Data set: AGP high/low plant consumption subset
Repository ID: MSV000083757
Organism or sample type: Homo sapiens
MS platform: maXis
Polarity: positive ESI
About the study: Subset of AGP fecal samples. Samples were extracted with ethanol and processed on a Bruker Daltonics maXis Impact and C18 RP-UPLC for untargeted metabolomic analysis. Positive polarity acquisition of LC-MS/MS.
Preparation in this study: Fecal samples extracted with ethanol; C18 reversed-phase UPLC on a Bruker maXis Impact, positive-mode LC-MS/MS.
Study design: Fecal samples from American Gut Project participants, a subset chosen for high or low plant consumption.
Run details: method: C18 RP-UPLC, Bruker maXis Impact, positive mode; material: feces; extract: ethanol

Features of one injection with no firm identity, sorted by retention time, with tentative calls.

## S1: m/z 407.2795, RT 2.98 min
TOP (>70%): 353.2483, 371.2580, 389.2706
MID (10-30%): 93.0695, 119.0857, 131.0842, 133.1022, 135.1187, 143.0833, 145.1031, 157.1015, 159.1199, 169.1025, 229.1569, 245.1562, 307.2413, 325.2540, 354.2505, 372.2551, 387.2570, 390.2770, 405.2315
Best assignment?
Composition C24H39O5+; not identified further.

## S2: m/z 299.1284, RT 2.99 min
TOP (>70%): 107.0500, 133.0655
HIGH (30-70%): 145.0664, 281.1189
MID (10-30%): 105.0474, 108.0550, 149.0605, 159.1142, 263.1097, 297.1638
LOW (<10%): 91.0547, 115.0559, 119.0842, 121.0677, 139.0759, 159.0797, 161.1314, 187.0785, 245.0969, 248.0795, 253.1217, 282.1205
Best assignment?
[M+H]+ of C18H18O4; a weak lead is Enterolactone, O=C1OCC(Cc2cccc(O)c2)C1Cc1cccc(O)c1 or something close to it. A better scan would help confirm this.
Ranked candidates for C18H18O4 [M+H]+: Enterolactone, O=C1OCC(Cc2cccc(O)c2)C1Cc1cccc(O)c1 (0.23) | 3,4-bis[(4-hydroxyphenyl)methyl]oxolan-2-one, O=C1OCC(Cc2ccc(O)cc2)C1Cc1ccc(O)cc1 (0.09) | O=C1OCC(Cc2ccccc2O)C1Cc1cccc(O)c1 (in silico) (0.03) | none of these (0.65)
Annotated peaks: m/z 91.0547 C7H7+ | m/z 107.0500 C7H7O+ (loss of C11H12O3) | m/z 133.0655 C9H9O+ (loss of C9H10O3) | m/z 139.0759 C8H11O2+ (loss of C10H8O2) | m/z 145.0664 C10H9O+ (loss of C8H10O3) | m/z 149.0605 C9H9O2+ (loss of C9H10O2) | m/z 245.0969 C18H13O+ (loss of 3 H2O) | m/z 281.1189 C18H17O3+ (loss of H2O)

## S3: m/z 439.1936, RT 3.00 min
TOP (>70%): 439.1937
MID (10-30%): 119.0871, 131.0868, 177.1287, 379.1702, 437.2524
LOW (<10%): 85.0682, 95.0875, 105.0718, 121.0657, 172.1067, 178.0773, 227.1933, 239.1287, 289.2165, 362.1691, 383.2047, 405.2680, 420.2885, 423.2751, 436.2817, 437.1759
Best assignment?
Ion formula probably C20H32NaO9+. A better scan would help confirm this.

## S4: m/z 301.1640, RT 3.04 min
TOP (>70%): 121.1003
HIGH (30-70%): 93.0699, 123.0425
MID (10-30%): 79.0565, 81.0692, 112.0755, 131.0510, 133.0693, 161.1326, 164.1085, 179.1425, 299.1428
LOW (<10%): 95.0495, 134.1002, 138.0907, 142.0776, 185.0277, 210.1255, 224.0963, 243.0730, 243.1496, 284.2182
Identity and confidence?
Composition C15H25O6+; not identified further. A better scan would help confirm this.

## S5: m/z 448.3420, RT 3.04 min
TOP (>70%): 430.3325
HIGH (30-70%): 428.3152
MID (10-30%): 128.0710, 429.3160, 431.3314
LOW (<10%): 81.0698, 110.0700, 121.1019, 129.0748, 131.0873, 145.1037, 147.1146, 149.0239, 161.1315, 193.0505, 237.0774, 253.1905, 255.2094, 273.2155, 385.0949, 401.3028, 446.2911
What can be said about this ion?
Ion formula probably C27H46NO4+. The call may need more than this one scan.
Annotated peaks: m/z 81.0698 C6H9+ | m/z 121.1019 C9H13+ | m/z 128.0710 C6H10NO2+ | m/z 149.0239 C8H5O3+ | m/z 193.0505 C10H9O4+ | m/z 430.3325 C27H44NO3+ (loss of H2O)

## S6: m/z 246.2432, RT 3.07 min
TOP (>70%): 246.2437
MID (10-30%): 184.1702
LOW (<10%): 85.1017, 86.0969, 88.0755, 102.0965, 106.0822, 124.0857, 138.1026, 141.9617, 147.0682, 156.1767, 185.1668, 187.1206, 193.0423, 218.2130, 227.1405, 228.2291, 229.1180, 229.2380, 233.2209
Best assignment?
Ion formula probably C14H32NO2+. A better scan would help confirm this.
Ranked candidates for C14H28O2 [M+NH4]+: Myristic acid, CCCCCCCCCCCCCC(=O)O (0.21) | none of these (0.79)
Annotated peaks: m/z 86.0969 C5H12N+ (loss of C9H20O2) | m/z 88.0755 C4H10NO+ (loss of C10H22O) | m/z 184.1702 C11H22NO+ (loss of C3H10O) | m/z 218.2130 C12H28NO2+ (loss of C2H4) | m/z 246.2437 precursor

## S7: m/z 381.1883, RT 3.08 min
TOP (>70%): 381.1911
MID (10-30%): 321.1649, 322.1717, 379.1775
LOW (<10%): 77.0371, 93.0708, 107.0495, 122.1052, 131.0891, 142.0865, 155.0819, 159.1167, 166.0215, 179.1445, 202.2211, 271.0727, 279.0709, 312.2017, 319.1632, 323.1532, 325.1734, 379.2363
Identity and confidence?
Ion formula probably C18H30NaO7+. A better scan would help confirm this.

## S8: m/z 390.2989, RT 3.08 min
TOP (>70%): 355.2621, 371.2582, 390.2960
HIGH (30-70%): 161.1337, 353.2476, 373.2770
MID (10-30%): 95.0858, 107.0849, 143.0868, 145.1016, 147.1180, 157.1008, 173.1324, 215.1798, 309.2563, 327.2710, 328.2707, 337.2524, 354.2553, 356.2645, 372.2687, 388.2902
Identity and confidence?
Mass differences fit H2O + NH3 to 355.2621. Low-mass fragments fit 145.1016 C11H13+, 95.0858 C7H11+. Formula: undetermined. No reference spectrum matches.

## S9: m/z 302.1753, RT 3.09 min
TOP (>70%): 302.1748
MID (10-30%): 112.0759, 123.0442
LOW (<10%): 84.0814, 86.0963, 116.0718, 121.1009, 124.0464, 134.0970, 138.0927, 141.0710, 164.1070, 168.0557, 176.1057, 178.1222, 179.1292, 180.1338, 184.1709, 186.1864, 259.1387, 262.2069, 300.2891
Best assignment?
Likely formula C18H23NO3 ([M+H]+, ion C18H24NO3+).
Annotated peaks: m/z 84.0814 C5H10N+ | m/z 86.0963 C5H12N+ | m/z 112.0759 C6H10NO+ (loss of C12H14O2) | m/z 116.0718 C5H10NO2+ (loss of C13H14O) | m/z 121.1009 C9H13+ (loss of C9H11NO3) | m/z 123.0442 C7H7O2+ (loss of C11H17NO) | m/z 134.0970 C9H12N+ (loss of C9H12O3) | m/z 138.0927 C8H12NO+ (loss of C10H12O2) | m/z 141.0710 C11H9+ (loss of C7H15NO3) | m/z 164.1070 C10H14NO+ (loss of C8H10O2) | m/z 302.1748 precursor

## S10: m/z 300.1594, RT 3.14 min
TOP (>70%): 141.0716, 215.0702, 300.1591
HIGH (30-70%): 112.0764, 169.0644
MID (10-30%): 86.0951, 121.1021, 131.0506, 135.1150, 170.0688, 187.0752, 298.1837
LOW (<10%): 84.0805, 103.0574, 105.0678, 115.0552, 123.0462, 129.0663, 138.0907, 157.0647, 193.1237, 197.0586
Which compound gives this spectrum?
Ion formula probably C18H22NO3+.

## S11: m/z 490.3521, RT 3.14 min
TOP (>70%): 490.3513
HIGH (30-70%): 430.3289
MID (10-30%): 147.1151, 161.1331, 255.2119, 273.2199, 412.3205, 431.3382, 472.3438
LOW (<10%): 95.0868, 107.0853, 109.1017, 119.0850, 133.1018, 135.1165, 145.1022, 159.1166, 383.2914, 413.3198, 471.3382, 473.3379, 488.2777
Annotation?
Mass differences fit H2O to 472.3438. Low-mass fragments fit 161.1331 C12H17+, 145.1022 C11H13+, 133.1018 C10H13+, 109.1017 C8H13+. Formula: undetermined. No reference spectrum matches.

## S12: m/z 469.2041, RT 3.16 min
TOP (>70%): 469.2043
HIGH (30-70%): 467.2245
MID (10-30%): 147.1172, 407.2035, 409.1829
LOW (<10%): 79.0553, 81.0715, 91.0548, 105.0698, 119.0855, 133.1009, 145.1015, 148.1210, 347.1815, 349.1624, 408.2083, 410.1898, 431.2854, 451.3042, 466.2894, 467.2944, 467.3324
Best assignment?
Ion formula probably C21H34NaO10+. Another ion of the same compound would help confirm this.

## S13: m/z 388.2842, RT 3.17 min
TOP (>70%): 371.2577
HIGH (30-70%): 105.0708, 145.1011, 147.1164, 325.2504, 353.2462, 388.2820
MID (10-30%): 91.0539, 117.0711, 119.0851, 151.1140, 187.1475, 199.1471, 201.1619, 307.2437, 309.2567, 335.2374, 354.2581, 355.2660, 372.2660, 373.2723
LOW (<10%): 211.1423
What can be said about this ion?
Mass differences fit NH3 to 371.2577. Low-mass fragments fit 105.0708 C8H9+. Formula: undetermined. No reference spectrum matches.

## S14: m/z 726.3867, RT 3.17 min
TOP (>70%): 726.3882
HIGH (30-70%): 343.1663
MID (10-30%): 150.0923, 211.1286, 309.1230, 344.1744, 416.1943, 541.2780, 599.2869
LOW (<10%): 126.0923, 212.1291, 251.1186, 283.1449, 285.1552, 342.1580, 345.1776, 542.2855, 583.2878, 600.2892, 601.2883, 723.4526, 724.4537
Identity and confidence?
Low-mass fragments fit 150.0923 C9H12NO+, 126.0923 C7H12NO+. Formula: undetermined. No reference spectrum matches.

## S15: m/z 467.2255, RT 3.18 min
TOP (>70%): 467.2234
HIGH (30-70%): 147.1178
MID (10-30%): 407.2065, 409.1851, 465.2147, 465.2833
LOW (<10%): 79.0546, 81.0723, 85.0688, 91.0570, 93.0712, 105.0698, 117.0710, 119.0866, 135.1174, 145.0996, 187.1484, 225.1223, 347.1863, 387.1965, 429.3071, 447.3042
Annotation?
Mass differences fit C2H4O2 to 407.2065. Low-mass fragments fit 147.1178 C11H15+, 135.1174 C10H15+, 105.0698 C8H9+, 79.0546 C6H7+. Formula: undetermined. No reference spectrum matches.
